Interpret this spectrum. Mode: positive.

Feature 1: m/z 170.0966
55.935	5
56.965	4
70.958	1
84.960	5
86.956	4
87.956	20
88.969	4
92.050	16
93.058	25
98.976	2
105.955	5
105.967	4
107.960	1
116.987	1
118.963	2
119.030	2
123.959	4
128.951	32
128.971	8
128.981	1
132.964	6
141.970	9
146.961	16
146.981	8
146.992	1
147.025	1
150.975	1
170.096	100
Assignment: Composition C12H12N+; not identified further. Elutes at 76 s.

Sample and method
Mass spectrometer: Q Exactive Plus
Preparation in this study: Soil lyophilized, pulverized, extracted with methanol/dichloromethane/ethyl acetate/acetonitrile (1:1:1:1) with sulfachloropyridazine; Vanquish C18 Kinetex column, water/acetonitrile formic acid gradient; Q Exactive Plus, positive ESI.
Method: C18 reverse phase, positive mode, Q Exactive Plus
Run type: pooled QC
Title: Universtiy of Oklahoma USA soils 2019
MassIVE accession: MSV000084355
